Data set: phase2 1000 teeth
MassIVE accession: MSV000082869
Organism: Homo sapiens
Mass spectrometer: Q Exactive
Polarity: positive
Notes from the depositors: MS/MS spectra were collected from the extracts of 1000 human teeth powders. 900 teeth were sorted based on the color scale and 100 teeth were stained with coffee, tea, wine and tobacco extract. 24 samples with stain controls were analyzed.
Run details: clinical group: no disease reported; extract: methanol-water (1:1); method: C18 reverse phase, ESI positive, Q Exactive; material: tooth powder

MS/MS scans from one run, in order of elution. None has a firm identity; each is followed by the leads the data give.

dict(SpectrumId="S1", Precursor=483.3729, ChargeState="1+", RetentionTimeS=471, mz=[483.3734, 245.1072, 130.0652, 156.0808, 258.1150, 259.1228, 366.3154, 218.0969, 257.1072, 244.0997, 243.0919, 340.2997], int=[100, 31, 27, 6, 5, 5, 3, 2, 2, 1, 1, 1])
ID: Ion formula probably C34H47N2+.
Fragment ions: 483.3734 = C34H47N2+ precursor; 366.3154 = C26H40N+ (loss of C8H7N); 259.1228 = C18H15N2+; 258.1150 = C18H14N2+•; 257.1072 = C18H13N2+; 245.1072 = C17H13N2+; 218.0969 = C16H12N+; 156.0808 = C11H10N+; 130.0652 = C9H8N+

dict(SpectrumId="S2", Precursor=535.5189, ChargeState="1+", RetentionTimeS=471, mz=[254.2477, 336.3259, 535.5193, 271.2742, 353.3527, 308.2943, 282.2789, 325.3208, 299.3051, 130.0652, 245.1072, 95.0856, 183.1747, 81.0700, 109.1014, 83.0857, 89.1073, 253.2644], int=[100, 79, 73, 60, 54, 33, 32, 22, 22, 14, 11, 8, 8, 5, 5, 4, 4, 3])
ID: C34H67N2O2+; most likely C34H66N2O2 as [M+H]+. No structure assigned. Likely class: Fatty Acyls.
Fragment ions: 535.5193 = C34H67N2O2+ precursor; 353.3527 = C22H45N2O+ (loss of C12H22O); 336.3259 = C22H42NO+ (loss of C12H25NO); 325.3208 = C20H41N2O+; 308.2943 = C20H38NO+; 299.3051 = C18H39N2O+; 282.2789 = C18H36NO+; 271.2742 = C16H35N2O+; 254.2477 = C16H32NO+; 183.1747 = C12H23O+; 130.0652 = C9H8N+; 109.1014 = C8H13+; 95.0856 = C7H11+; 83.0857 = C6H11+; 81.0700 = C6H9+
Possible structures for C34H66N2O2 [M+H]+ (probability): CCCCCCCCC=CCCCCCCCC(=O)NCCCCNC(=O)CCCCCCCCCCC (in silico) 0.18; other 0.82

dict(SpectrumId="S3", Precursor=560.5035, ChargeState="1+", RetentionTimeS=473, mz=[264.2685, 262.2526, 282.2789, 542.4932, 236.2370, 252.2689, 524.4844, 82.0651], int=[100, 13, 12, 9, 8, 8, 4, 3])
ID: Tentatively the lipid Cer 36:4;O2 (C36H65NO3, [M+H]+).
Fragment ions: 542.4932 = C36H64NO2+ (loss of H2O); 282.2789 = C18H36NO+; 264.2685 = C18H34N+; 262.2526 = C18H32N+; 252.2689 = C17H34N+; 236.2370 = C16H30N+

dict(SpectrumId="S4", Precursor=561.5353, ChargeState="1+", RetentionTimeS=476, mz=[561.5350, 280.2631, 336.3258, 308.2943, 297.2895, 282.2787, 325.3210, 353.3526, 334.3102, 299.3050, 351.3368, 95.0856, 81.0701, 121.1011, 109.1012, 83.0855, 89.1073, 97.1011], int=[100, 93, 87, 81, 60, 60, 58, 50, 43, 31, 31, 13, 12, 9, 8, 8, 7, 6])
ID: Ion formula probably C36H69N2O2+.
Fragment ions: 561.5350 = C36H69N2O2+ precursor; 353.3526 = C22H45N2O+; 351.3368 = C22H43N2O+; 336.3258 = C22H42NO+; 334.3102 = C22H40NO+; 325.3210 = C20H41N2O+; 308.2943 = C20H38NO+; 299.3050 = C18H39N2O+; 297.2895 = C18H37N2O+; 282.2787 = C18H36NO+; 280.2631 = C18H34NO+; 121.1011 = C9H13+; 109.1012 = C8H13+; 97.1011 = C7H13+; 95.0856 = C7H11+; 89.1073 = C4H13N2+; 83.0855 = C6H11+; 81.0701 = C6H9+

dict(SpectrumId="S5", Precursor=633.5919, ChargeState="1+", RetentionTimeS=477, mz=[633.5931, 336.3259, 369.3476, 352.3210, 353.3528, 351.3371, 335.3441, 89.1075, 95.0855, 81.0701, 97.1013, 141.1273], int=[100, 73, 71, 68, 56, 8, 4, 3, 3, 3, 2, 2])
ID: Ion formula probably C40H77N2O3+.
Fragment ions: 633.5931 = C40H77N2O3+ precursor; 369.3476 = C22H45N2O2+; 353.3528 = C22H45N2O+; 352.3210 = C22H42NO2+; 351.3371 = C22H43N2O+; 336.3259 = C22H42NO+; 95.0855 = C7H11+; 89.1075 = C4H13N2+; 81.0701 = C6H9+

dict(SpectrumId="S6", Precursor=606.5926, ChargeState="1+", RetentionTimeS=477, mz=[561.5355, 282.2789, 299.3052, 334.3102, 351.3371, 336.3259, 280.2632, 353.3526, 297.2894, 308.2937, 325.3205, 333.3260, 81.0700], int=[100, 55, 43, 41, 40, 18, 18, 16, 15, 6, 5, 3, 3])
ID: Ion formula probably C38H76N3O2+. Another ion of the same compound would help confirm this.
Fragment ions: 561.5355 = C36H69N2O2+ (loss of C2H7N); 353.3526 = C22H45N2O+; 351.3371 = C22H43N2O+; 336.3259 = C22H42NO+; 334.3102 = C22H40NO+; 325.3205 = C20H41N2O+; 308.2937 = C20H38NO+; 299.3052 = C18H39N2O+; 297.2894 = C18H37N2O+; 282.2789 = C18H36NO+; 280.2632 = C18H34NO+

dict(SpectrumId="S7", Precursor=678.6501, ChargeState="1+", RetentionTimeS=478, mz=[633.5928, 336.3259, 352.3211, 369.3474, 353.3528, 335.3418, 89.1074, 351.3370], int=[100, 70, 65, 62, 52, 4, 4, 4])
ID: Losses from the precursor: C2H7N to 633.5928. Ranked ion formulas (unconfirmed): C42H84N3O3+ 0.63. If right, neutral C42H83N3O3, [M+H]+. Under C42H84N3O3+: peaks explained: 633.5928 C40H77N2O3+, 369.3474 C22H45N2O2+, 353.3528 C22H45N2O+, 352.3211 C22H42NO2+, 336.3259 C22H42NO+. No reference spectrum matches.

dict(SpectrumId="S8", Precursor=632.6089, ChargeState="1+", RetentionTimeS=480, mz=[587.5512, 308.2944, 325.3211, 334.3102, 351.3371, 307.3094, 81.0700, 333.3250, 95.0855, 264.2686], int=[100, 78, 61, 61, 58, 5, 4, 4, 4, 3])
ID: Losses from the precursor: C2H7N to 587.5512. Ranked ion formulas (unconfirmed): C40H78N3O2+ 0.37. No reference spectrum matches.
